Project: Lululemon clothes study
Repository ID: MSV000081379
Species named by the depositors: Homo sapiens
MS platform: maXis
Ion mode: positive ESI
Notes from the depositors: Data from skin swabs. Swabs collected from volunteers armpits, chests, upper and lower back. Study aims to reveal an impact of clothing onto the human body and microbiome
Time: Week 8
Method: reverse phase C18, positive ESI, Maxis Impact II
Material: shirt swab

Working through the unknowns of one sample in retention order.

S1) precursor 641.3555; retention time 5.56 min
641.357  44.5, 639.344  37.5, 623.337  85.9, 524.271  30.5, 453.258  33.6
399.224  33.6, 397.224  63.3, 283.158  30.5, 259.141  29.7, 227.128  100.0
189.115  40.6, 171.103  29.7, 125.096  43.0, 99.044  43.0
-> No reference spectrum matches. Formula: undetermined.

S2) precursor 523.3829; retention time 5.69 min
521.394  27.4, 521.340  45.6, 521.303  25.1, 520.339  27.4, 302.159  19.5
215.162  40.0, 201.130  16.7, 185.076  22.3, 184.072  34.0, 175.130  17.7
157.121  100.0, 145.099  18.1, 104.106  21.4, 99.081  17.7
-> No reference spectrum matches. Formula: undetermined. Low-mass fragments fit 104.106 C5H14NO+. Commonly read as 104.106 (choline), though other structures fit.

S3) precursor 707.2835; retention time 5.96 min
703.399  18.8, 483.304  19.4, 420.298  17.2, 366.139  20.4, 365.268  22.6
365.135  100.0, 363.246  18.3, 328.250  17.7, 250.093  18.3, 245.148  19.9
223.066  17.7, 215.128  17.2 = C11H19O4+, 191.094  20.4, 171.096  18.3
-> Tentatively Di(propylene glycol) dibenzoate, CC(COCC(C)OC(=O)c1ccccc1)OC(=O)c1ccccc1 or a related isomer (C20H22O5, [2M+Na]+). This ion alone may not settle the call. (p = 0.56)

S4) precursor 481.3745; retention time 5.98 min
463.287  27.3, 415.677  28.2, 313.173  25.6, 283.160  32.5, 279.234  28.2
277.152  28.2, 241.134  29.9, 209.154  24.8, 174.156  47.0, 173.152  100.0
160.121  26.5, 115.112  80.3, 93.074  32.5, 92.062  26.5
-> Composition C25H53O8+; not identified further. This scan alone may not settle the call. Some main peaks are unassigned, so the spectrum may be mixed.

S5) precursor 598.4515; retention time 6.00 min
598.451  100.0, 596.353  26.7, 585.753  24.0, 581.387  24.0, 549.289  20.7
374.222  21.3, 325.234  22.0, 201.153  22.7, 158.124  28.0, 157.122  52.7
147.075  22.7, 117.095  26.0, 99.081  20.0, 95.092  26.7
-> Composition C30H64NO10+; not identified further. This scan alone may not settle the call.

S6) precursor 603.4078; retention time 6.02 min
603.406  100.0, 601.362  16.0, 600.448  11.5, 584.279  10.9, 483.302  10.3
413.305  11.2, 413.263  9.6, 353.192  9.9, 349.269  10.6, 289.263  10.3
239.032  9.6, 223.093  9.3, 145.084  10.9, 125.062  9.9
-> Composition C30H60NaO10+; not identified further. This ion alone may not settle the call.

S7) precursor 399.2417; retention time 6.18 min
397.323  11.6, 320.318  12.6, 320.287  63.5, 319.283  100.0 = C18H39O4+ (SO3 lost), 296.295  17.7
263.095  11.9, 253.158  15.9, 195.101  13.4 = C11H15O3+, 151.097  38.3 = C6H15O4+, 144.114  13.4
133.089  11.2, 123.118  11.6 = C9H15+, 89.059  28.5 = C4H9O2+, 85.099  12.3
-> Best ion formula, uncertain: C18H39O7S+. (p = 0.57).
Possible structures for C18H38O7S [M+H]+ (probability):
2-[2-(2-dodecoxyethoxy)ethoxy]ethyl hydrogen sulfate, CCCCCCCCCCCCOCCOCCOCCOS(=O)(=O)O, p=0.45
other, p=0.55

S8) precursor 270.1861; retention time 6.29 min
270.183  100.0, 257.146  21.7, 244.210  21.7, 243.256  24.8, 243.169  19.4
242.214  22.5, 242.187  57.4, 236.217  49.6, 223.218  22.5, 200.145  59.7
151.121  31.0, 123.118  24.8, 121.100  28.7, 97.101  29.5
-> Best ion formula, uncertain: C18H24NO+. This scan alone may not settle the call. Some main peaks are unassigned, so the spectrum may be mixed.

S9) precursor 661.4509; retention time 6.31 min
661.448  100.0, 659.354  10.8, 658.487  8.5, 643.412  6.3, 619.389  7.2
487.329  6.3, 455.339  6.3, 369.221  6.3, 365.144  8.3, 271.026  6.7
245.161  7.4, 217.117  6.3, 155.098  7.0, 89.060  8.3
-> Best ion formula, uncertain: C33H66NaO11+. This ion alone may not settle the call.

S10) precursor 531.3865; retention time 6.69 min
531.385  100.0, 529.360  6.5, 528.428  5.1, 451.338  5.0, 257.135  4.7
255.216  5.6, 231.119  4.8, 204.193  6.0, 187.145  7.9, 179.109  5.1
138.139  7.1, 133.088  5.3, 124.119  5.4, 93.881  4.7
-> Best ion formula, uncertain: C27H56NaO8+. This ion alone may not settle the call.

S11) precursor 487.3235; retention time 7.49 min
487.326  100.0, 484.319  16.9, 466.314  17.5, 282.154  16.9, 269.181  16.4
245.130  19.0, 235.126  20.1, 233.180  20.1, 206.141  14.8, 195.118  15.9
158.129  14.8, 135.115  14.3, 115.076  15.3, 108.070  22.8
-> Best ion formula, uncertain: C24H48NaO8+. This ion alone may not settle the call.

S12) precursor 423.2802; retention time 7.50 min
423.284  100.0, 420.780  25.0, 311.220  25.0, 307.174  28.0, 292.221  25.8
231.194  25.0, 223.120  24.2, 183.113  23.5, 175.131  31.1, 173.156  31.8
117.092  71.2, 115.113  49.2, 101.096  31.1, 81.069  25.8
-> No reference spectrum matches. Formula: undetermined. Low-mass fragments fit 115.113 C7H15O+.

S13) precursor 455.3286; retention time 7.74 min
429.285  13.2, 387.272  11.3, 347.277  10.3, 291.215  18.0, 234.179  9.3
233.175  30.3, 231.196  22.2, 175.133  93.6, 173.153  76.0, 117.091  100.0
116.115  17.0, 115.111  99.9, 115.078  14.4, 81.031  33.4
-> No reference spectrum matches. Ranked ion formulas (unconfirmed): C25H47N2O3S+ 0.09.

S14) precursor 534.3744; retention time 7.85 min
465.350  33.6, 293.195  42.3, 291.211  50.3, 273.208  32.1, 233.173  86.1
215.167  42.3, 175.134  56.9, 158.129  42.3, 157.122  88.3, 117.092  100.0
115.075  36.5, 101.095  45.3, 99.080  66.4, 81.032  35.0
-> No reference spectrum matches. Formula: undetermined.

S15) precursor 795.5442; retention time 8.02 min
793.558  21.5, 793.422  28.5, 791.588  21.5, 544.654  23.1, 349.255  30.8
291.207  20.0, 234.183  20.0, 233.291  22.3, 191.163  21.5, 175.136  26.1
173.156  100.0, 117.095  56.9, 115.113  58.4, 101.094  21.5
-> Best ion formula, uncertain: C39H80NaO14+. This scan alone may not settle the call. Some main peaks are unassigned, so the spectrum may be mixed.

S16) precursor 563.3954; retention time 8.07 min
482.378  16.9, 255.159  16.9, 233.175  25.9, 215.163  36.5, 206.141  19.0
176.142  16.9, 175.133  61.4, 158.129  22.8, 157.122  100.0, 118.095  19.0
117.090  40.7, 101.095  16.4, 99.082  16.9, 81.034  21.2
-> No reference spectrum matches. Ranked ion formulas (unconfirmed): C34H51N4O3+ 0.11.

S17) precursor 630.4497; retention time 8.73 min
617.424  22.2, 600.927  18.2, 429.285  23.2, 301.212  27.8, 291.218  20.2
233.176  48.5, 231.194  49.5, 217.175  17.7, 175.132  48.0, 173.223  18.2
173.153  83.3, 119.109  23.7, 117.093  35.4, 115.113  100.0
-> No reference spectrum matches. Formula: undetermined. Low-mass fragments fit 119.109 C6H15O2+, 117.093 C6H13O2+.
